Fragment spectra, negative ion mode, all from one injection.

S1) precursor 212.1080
182.0613 | 80.6 "C12H8NO- (C2H6 lost)"
196.0769 | 9.0 "C13H10NO- (CH4 lost)"
212.1083 | 100.0 "precursor"
-> C14H14NO-; most likely C14H15NO as [M-H]-. No structure assigned.

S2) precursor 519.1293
61.9881 | 13.9
109.0295 | 3.3
137.0245 | 6.8 "C7H5O3-"
153.0193 | 3.2
244.0379 | 24.8 "C13H8O5-•"
259.0613 | 100.0 "C14H11O5-"
-> Best ion formula, uncertain: C28H23O10-.

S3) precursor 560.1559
258.0772 | 42.6 "C14H12NO4-"
259.0612 | 71.9 "C14H11O5-"
300.0877 | 100.0 "C16H14NO5-"
-> Best ion formula, uncertain: C30H26NO10-.

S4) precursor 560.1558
258.0768 | 38.4 "C14H12NO4-"
259.0608 | 67.0 "C14H11O5-"
300.0874 | 100.0 "C16H14NO5-"
-> Best ion formula, uncertain: C30H26NO10-.

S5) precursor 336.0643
258.0771 | 40.3 "C14H12NO4- (C2H3ClO lost)"
300.0877 | 100.0 "C16H14NO5- (HCl lost)"
-> C16H15ClNO5-; most likely C16H15NO5 as [M+Cl]-. No structure assigned.

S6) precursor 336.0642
258.0772 | 38.1 "C14H12NO4- (C2H3ClO lost)"
300.0877 | 100.0 "C16H14NO5- (HCl lost)"
-> C16H15ClNO5-; most likely C16H15NO5 as [M+Cl]-. No structure assigned.

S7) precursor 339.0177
224.1292 | 3.7
259.0609 | 79.3 "C14H11O5- (SO3 lost)"
301.0911 | 9.5
339.0180 | 100.0 "precursor"
-> C14H11O8S-; most likely C14H12O8S as [M-H]-. No structure assigned.

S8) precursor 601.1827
258.0772 | 47.7 "C14H12NO4-"
300.0877 | 100.0 "C16H14NO5-"
-> Composition C32H29N2O10-; not identified further. This scan alone may not settle the call.

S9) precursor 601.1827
258.0774 | 50.9 "C14H12NO4-"
300.0879 | 100.0 "C16H14NO5-"
601.1824 | 3.5 "precursor"
-> Composition C32H29N2O10-; not identified further. This scan alone may not settle the call.

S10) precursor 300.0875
130.0874 | 28.6
172.0979 | 16.2
258.0771 | 100.0 "C14H12NO4- (C2H2O lost)"
300.0876 | 100.0 "precursor"
-> C16H14NO5-; most likely C16H15NO5 as [M-H]-. No structure assigned. This scan alone may not settle the call.

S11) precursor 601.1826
258.0771 | 49.5 "C14H12NO4-"
300.0876 | 100.0 "C16H14NO5-"
601.1840 | 2.0 "precursor"
-> Composition C32H29N2O10-; not identified further. This scan alone may not settle the call.

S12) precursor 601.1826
258.0773 | 46.5 "C14H12NO4-"
300.0878 | 100.0 "C16H14NO5-"
601.1821 | 2.7 "precursor"
-> Composition C32H29N2O10-; not identified further. This scan alone may not settle the call.

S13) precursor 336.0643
136.0403 | 12.4 "C7H6NO2-"
258.0771 | 100.0 "C14H12NO4- (C2H3ClO lost)"
300.0877 | 85.4 "C16H14NO5- (HCl lost)"
-> C16H15ClNO5-; most likely C16H15NO5 as [M+Cl]-. No structure assigned. Class: Benzene and substituted derivatives.

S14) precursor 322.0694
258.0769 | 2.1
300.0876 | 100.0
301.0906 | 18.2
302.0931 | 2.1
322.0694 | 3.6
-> Best ion formula, uncertain: C16H13NNaO5-. Another ion of the same compound would help confirm this. Some main peaks are unassigned, so the spectrum may be mixed.

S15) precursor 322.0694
257.0693 | 16.2 "C14H11NO4-•"
280.0591 | 100.0 "C14H11NNaO4- (C2H2O lost)"
322.0696 | 67.1 "precursor"
-> C16H13NNaO5-; most likely C16H15NO5 as [M+Na-2H]-. No structure assigned. Another ion of the same compound would help confirm this.

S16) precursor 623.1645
280.0593 | 100.0 "C14H11NNaO4-"
304.0593 | 9.1 "C16H11NNaO4-"
322.0699 | 83.1 "C16H13NNaO5-"
-> Composition C32H28N2NaO10-; not identified further. Another ion of the same compound would help confirm this.

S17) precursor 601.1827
242.1395 | 3.4
259.0608 | 4.6 "C14H11O5-"
300.0875 | 100.0 "C16H14NO5-"
301.0906 | 17.9
322.0692 | 3.7
336.0642 | 3.0
501.1764 | 13.2
502.1797 | 3.6
560.1559 | 3.2
601.1827 | 57.4 "precursor"
-> Composition C32H29N2O10-; not identified further. This scan alone may not settle the call.

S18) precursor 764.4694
130.0623 | 8.5 "C4H8N3O2-"
235.1818 | 15.0 "C14H23N2O-"
270.2191 | 14.1 "C14H28N3O2-"
366.2512 | 17.6 "C18H32N5O3-"
384.2619 | 48.4 "C18H34N5O4-"
414.2723 | 15.6 "C19H36N5O5-"
654.4557 | 29.0 "C32H60N7O7- (C3H7ClO2 lost)"
684.4670 | 94.6
728.4929 | 40.9 "C35H66N7O9- (HCl lost)"
764.4696 | 100.0 "precursor"
-> C35H67ClN7O9-; most likely C35H67N7O9 as [M+Cl]-. No structure assigned.

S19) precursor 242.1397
170.1550 | 7.9 "C10H20NO- (C2O3 lost)"
198.1501 | 100.0 "C11H20NO2- (CO2 lost)"
-> C12H20NO4-; most likely C12H21NO4 as [M-H]-. No structure assigned. Class: Carboxylic acids and derivatives.

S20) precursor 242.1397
195.1025 | 16.4 "C11H15O3- (CH5NO lost)"
196.1059 | 1.7
198.1498 | 34.7 "C11H20NO2- (CO2 lost)"
199.1531 | 4.0
242.1397 | 100.0 "precursor"
-> C12H20NO4-; most likely C12H21NO4 as [M-H]-. No structure assigned.

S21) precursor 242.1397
170.1549 | 8.6 "C10H20NO- (C2O3 lost)"
198.1498 | 100.0 "C11H20NO2- (CO2 lost)"
-> C12H20NO4-; most likely C12H21NO4 as [M-H]-. No structure assigned. Class: Carboxylic acids and derivatives.

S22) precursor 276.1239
128.0718 | 18.5 "C6H10NO2- (C9H8O2 lost)"
232.1343 | 100.0 "C14H18NO2- (CO2 lost)"
276.1242 | 5.1 "precursor"
-> C15H18NO4-; most likely C15H19NO4 as [M-H]-. No structure assigned.

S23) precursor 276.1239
128.0718 | 19.6 "C6H10NO2- (C9H8O2 lost)"
232.1344 | 100.0 "C14H18NO2- (CO2 lost)"
276.1243 | 5.2 "precursor"
-> C15H18NO4-; most likely C15H19NO4 as [M-H]-. No structure assigned.

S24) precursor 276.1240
128.0719 | 19.4 "C6H10NO2- (C9H8O2 lost)"
232.1345 | 100.0 "C14H18NO2- (CO2 lost)"
-> C15H18NO4-; most likely C15H19NO4 as [M-H]-. No structure assigned.

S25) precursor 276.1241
128.0718 | 21.0 "C6H10NO2- (C9H8O2 lost)"
232.1346 | 100.0 "C14H18NO2- (CO2 lost)"
-> C15H18NO4-; most likely C15H19NO4 as [M-H]-. No structure assigned.

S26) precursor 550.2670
276.1239 | 85.0 "C15H18NO4-"
277.1273 | 12.7
550.2672 | 100.0 "precursor"
-> Best ion formula, uncertain: C29H36N5O6-.

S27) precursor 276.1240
128.0719 | 19.1 "C6H10NO2- (C9H8O2 lost)"
232.1344 | 100.0 "C14H18NO2- (CO2 lost)"
-> C15H18NO4-; most likely C15H19NO4 as [M-H]-. No structure assigned.

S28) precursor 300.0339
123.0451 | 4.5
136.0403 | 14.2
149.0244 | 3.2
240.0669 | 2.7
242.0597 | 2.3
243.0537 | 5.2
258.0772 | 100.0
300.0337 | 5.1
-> Composition C15H10NO4S-; not identified further. Possibly formed in the source. Some main peaks are unassigned, so the spectrum may be mixed.

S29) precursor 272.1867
74.0245 | 71.7 "C2H4NO2- (C12H22O2 lost)"
130.0508 | 100.0 "C5H8NO3- (C9H18O lost)"
272.1867 | 30.3 "precursor"
-> Tentatively the lipid FA 12:0;O amide of glycine (C14H27NO4, [M-H]-).

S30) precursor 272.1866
74.0245 | 70.8 "C2H4NO2- (C12H22O2 lost)"
130.0510 | 100.0 "C5H8NO3- (C9H18O lost)"
272.1869 | 30.5 "precursor"
-> Tentatively the lipid FA 12:0;O amide of glycine (C14H27NO4, [M-H]-).

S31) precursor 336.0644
258.0770 | 45.9 "C14H12NO4- (C2H3ClO lost)"
300.0876 | 100.0 "C16H14NO5- (HCl lost)"
336.0654 | 5.1 "precursor"
-> C16H15ClNO5-; most likely C16H15NO5 as [M+Cl]-. No structure assigned.

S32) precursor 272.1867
74.0245 | 100.0 "C2H4NO2- (C12H22O2 lost)"
130.0508 | 49.0 "C5H8NO3- (C9H18O lost)"
272.1866 | 12.5 "precursor"
-> Tentatively the lipid FA 12:0;O amide of glycine (C14H27NO4, [M-H]-).

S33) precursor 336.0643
258.0773 | 40.1 "C14H12NO4- (C2H3ClO lost)"
300.0878 | 100.0 "C16H14NO5- (HCl lost)"
336.0637 | 5.0 "precursor"
-> C16H15ClNO5-; most likely C16H15NO5 as [M+Cl]-. No structure assigned.

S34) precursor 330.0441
285.0103 | 3.4
300.0336 | 100.0 "C15H10NO4S- (CH2O lost)"
330.0442 | 34.5 "precursor"
-> C16H12NO5S-; most likely C16H13NO5S as [M-H]-. No structure assigned.
